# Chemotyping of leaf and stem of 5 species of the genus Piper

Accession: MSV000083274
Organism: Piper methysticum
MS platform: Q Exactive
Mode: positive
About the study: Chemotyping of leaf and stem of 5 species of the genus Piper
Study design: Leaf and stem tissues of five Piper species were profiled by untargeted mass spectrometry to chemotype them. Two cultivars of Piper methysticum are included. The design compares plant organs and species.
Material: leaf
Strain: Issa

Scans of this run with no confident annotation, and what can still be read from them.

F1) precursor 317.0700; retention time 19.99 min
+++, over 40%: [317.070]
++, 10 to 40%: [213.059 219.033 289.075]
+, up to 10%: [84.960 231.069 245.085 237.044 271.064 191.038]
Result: Likely calcium adduct ion: CaC15H17O5+. (p = 0.84)

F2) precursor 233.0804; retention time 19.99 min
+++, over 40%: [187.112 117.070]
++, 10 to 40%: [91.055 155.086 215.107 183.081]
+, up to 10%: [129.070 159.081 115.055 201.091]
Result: Small ions: 155.086 C12H11+, 129.070 C10H9+, 117.070 C9H9+, 91.055 C7H7+.

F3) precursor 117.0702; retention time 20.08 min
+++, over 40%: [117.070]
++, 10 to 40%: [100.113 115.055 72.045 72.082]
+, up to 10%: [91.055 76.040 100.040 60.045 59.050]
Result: The ion is C9H9+. Possibly formed in the source.

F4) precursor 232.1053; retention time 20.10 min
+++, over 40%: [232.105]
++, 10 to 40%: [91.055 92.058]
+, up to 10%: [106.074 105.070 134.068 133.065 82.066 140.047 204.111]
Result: The ion is C14H15O3+. What was isolated is the M+1 isotope of that ion.

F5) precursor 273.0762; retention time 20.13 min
+++, over 40%: [273.076 [C15H13O5+ (precursor)]]
++, 10 to 40%: [232.105 215.070 [C13H11O3+ (C2H2O2 lost)] 175.039 [C10H7O3+ (C5H6O2 lost)] 245.081 [C14H13O4+ (CO lost)]]
+, up to 10%: [231.102 213.054 [C13H9O3+ (C2H4O2 lost)] 187.076 [C12H11O2+ (C3H2O3 lost)] 91.055 [C7H7+ (C8H6O5 lost)] 227.071 [C14H11O3+ (CH2O2 lost)]]
Result: The ion is C15H13O5+. (p = 1.00)

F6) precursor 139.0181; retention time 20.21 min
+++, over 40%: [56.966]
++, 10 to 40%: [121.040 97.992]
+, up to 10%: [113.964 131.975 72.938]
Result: Likely calcium adduct ion: CaC4H7N2O+. (p = 0.92)

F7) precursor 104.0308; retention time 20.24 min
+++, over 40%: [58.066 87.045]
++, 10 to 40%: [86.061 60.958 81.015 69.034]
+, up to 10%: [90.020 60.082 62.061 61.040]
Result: Unknown.

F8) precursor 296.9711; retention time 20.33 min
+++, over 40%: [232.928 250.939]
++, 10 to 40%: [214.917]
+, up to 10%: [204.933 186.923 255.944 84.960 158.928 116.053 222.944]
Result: Likely inorganic or metal-containing ion. (p = 0.80)
